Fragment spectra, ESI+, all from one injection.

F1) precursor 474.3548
| 133.0863 | 100 |
| 134.0896 | 53 |
| 90.0632 | 30 |
| 135.0907 | 29 |
| 177.1126 | 28 |
| 457.3277 | 27 | C24H45N2O6+ loss of NH3
| 173.1539 | 25 | C10H21O2+
| 178.1157 | 20 |
| 174.1572 | 17 |
| 129.1278 | 17 | C8H17O+
| 179.1175 | 16 | C10H15N2O+
| 91.0638 | 15 |
| 373.2336 | 11 | C18H33N2O6+
| 117.0915 | 11 | C6H13O2+
| 217.1813 | 10 | C12H25O3+
| 218.1837 | 9 |
| 175.1606 | 8 |
| 118.0941 | 7 |
| 130.1308 | 6 |
| 219.1858 | 6 | C14H23N2+
| 474.3500 | 4 | C24H48N3O6+ precursor
| 221.1385 | 4 |
| 329.2085 | 3 |
| 372.2315 | 3 |
| 223.1444 | 3 |
| 239.1497 | 2 |
| 175.9379 | 2 |
| 446.5365 | 2 |
Ion formula probably C24H48N3O6+. Estimated probability 0.57. It comes off at 210 s.

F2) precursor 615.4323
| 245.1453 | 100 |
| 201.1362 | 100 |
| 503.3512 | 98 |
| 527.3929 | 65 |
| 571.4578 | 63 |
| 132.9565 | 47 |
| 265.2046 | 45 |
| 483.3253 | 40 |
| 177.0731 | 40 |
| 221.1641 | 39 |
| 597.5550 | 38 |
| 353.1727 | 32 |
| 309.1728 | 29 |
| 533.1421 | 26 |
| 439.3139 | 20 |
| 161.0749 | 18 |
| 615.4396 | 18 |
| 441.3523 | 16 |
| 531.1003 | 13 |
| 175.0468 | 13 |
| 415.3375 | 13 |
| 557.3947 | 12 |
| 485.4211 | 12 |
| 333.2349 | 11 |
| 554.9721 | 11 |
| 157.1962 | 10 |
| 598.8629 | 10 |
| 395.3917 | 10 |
Ion formula probably C30H63O12+. Another ion of the same compound would help confirm this. Some main peaks are unassigned, so the spectrum may be mixed. It comes off at 265 s.

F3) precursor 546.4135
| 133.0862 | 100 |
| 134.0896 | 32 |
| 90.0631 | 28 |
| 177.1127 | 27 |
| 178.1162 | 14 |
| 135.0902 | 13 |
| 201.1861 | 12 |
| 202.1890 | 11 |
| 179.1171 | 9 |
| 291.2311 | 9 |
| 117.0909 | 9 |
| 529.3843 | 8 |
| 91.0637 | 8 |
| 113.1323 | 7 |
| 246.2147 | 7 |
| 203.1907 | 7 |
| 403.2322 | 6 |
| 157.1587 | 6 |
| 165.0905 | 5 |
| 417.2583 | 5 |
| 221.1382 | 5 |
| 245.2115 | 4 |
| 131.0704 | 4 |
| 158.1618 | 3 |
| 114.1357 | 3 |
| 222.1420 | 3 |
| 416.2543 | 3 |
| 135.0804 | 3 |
Ion C26H58NO10+, likely [M+NH4]+ of C26H54O10; structure open. Likely class: Organooxygen compounds. The selected precursor is its M+2 isotope peak. Estimated probability 0.81. It comes off at 268 s.

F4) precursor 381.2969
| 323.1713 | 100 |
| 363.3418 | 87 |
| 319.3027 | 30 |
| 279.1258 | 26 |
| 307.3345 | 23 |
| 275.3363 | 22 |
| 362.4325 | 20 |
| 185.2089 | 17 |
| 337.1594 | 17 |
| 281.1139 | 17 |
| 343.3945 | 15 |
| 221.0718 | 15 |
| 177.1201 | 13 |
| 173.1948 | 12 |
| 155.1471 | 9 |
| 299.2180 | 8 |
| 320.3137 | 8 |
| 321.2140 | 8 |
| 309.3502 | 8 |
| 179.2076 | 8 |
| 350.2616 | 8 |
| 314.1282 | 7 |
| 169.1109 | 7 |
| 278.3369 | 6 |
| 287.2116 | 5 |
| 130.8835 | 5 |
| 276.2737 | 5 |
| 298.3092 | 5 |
Composition C18H41N2O6+; not identified further. Another ion of the same compound would help confirm this. Some main peaks are unassigned, so the spectrum may be mixed. It comes off at 220 s.

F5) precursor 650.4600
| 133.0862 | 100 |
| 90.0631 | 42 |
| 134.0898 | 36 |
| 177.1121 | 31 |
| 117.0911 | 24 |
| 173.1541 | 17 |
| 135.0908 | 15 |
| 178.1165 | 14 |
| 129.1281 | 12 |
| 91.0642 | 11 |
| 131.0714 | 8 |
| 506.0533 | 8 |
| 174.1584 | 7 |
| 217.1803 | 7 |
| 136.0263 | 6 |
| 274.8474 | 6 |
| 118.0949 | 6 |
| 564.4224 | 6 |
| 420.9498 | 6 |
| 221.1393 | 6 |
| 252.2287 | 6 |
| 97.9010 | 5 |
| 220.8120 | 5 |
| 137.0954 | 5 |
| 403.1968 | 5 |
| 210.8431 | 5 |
Ion formula probably C30H66NO13+. The selected precursor is its M+2 isotope peak. Estimated probability 0.72. It comes off at 201 s.

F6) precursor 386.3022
| 369.2754 | 100 | C20H37N2O4+ loss of NH3
| 133.0863 | 73 |
| 134.0898 | 41 |
| 285.1809 | 32 | C14H25N2O4+
| 90.0632 | 31 |
| 135.0906 | 28 |
| 177.1130 | 22 |
| 179.1179 | 19 | C10H15N2O+
| 173.1540 | 17 | C10H21O2+
| 175.1595 | 17 |
| 174.1574 | 17 |
| 178.1163 | 15 |
| 91.0638 | 13 |
| 284.1799 | 11 |
| 130.1317 | 9 |
| 219.1866 | 7 |
| 217.1803 | 6 | C12H25O3+
| 117.0920 | 5 | C6H13O2+
| 225.9514 | 4 |
| 129.1276 | 4 |
| 289.3032 | 3 |
| 207.9565 | 3 |
| 218.1848 | 3 |
| 192.1492 | 3 |
| 293.0211 | 3 |
| 116.9908 | 3 |
| 170.8583 | 3 |
| 92.9606 | 3 |
Ion formula probably C20H40N3O4+. Estimated probability 0.80. It comes off at 218 s.

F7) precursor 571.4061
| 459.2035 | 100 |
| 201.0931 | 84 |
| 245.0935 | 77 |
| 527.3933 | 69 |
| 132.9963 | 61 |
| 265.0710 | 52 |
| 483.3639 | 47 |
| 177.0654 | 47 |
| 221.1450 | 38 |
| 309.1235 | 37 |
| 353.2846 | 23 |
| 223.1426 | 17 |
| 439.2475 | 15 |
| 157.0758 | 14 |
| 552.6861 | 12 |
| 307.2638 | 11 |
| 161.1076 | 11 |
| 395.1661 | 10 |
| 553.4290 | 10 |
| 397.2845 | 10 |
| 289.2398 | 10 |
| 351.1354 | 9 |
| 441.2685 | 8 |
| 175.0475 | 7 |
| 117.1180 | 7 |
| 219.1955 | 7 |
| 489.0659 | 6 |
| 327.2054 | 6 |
Composition C28H59O11+; not identified further. Another ion of the same compound would help confirm this. Some main peaks are unassigned, so the spectrum may be mixed. It comes off at 267 s.

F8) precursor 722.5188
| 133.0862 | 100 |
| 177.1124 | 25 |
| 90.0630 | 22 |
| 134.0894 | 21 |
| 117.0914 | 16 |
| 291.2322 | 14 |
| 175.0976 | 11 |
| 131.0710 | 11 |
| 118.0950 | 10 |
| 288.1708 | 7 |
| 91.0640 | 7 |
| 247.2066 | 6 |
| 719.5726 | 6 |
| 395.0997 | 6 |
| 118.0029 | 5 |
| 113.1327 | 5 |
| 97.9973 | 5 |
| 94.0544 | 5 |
Fragments with one fitting formula: 133.0862 C6H13O3+, 131.0710 C6H11O3+, 117.0914 C6H13O2+, 113.1327 C8H17+. Tentative formulas, best first: C39H73NNaO9+ (score 0.30, explains 69%). It comes off at 257 s.

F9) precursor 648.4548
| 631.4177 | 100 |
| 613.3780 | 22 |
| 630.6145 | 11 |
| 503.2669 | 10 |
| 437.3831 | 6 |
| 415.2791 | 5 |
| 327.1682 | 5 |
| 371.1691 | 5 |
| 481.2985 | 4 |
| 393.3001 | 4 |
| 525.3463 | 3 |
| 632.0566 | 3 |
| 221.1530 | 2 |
Composition C30H66NO13+; not identified further. This scan alone may not settle the call. It comes off at 178 s.

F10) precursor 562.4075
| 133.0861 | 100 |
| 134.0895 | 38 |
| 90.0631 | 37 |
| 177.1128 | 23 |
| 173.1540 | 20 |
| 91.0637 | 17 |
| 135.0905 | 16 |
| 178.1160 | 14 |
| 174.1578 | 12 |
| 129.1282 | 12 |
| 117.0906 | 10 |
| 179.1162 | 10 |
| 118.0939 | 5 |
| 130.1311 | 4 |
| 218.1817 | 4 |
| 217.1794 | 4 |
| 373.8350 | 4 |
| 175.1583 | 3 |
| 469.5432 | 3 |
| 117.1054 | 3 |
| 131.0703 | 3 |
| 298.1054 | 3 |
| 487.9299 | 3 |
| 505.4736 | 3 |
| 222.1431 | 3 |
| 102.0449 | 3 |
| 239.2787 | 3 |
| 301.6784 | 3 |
Fragments with one fitting formula: 173.1540 C10H21O2+, 133.0861 C6H13O3+, 129.1282 C8H17O+. It comes off at 206 s.

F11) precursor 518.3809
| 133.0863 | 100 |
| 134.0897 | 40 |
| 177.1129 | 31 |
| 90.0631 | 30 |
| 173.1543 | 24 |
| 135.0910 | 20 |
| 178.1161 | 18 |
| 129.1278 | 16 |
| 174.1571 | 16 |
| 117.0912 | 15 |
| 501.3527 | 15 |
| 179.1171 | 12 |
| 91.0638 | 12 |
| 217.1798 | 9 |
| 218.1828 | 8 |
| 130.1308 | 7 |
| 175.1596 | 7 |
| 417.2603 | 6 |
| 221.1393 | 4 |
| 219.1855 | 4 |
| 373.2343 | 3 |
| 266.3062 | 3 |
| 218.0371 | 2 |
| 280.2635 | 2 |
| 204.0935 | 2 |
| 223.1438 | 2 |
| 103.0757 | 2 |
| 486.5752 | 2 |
Ion formula probably C24H54NO10+. The selected precursor is its M+2 isotope peak. Estimated probability 0.56. It comes off at 208 s.

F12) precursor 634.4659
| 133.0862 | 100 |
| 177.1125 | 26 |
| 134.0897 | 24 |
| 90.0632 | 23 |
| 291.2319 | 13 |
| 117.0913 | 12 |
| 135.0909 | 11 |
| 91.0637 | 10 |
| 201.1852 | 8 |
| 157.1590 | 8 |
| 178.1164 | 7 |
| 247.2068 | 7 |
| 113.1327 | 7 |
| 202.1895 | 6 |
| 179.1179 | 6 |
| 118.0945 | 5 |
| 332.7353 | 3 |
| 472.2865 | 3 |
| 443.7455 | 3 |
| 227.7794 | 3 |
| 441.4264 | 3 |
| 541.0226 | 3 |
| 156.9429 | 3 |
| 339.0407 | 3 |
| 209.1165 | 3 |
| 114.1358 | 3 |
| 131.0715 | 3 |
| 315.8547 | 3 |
[M+NH4]+ of C30H62O12; best candidate, uncertain: CCCCCCCCOCCOCCOCCOCCOCCOCCOCCOCCOCCOCCOCCO. The selected precursor is its M+2 isotope peak. Estimated probability 0.53. It comes off at 262 s.

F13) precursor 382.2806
| 171.1383 | 100 | C10H19O2+
| 279.2173 | 70 | C14H31O5+
| 195.1231 | 40 | C8H19O5+
| 133.0861 | 35 | C6H13O3+
| 173.1540 | 11 | C10H21O2+
| 177.1127 | 9 | C8H17O4+
| 131.0707 | 9 | C6H11O3+
| 175.0974 | 8 | C8H15O4+
| 129.1276 | 5 | C8H17O+
| 104.0712 | 4 |
| 107.0701 | 4 |
| 95.0157 | 3 |
| 215.7860 | 3 |
| 196.7886 | 3 |
| 341.3447 | 3 |
| 240.9091 | 3 |
| 149.8996 | 2 |
| 233.0026 | 2 |
| 115.0265 | 2 |
Ion formula probably C18H40NO7+. Estimated probability 0.60. It comes off at 241 s.

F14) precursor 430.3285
| 133.0863 | 100 |
| 134.0897 | 47 |
| 413.3032 | 35 | C22H41N2O5+ loss of NH3
| 90.0632 | 35 |
| 173.1540 | 26 | C10H21O2+
| 177.1124 | 25 |
| 135.0905 | 24 |
| 178.1157 | 19 |
| 179.1169 | 17 |
| 91.0640 | 16 |
| 174.1572 | 16 |
| 329.2074 | 16 | C16H29N2O5+
| 129.1275 | 12 | C8H17O+
| 175.1595 | 11 |
| 217.1813 | 9 |
| 219.1867 | 8 | C14H23N2+
| 130.1313 | 7 |
| 218.1847 | 7 |
| 221.1403 | 6 |
| 118.0949 | 6 |
| 328.2051 | 6 |
| 222.1441 | 5 |
| 107.0501 | 5 | C7H7O+
| 117.0915 | 4 |
| 223.1446 | 3 |
| 131.0704 | 3 |
| 284.1812 | 3 |
| 276.8217 | 3 |
Ion formula probably C22H44N3O5+. Estimated probability 0.57. It comes off at 213 s.

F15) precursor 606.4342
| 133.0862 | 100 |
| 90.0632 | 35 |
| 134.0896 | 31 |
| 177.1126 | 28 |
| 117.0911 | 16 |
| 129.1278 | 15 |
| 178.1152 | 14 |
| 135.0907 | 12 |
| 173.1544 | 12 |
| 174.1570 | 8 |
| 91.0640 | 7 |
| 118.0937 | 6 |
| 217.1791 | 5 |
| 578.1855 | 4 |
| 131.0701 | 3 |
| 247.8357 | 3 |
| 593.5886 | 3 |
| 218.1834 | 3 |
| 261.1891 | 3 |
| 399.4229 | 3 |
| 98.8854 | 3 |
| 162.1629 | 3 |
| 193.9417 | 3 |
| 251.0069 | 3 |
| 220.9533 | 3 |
Ion C28H62NO12+, likely [M+NH4]+ of C28H58O12; structure open. Likely class: Organooxygen compounds. The selected precursor is its M+2 isotope peak. Estimated probability 0.83. It comes off at 203 s.

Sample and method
Organism or sample type: Homo sapiens
Instrument: LTQ Orbitrap Velos
Treatment: viral protein NSP4 plasmid
Material: cells
Strain: HEK293T
Time: 48 h
Project: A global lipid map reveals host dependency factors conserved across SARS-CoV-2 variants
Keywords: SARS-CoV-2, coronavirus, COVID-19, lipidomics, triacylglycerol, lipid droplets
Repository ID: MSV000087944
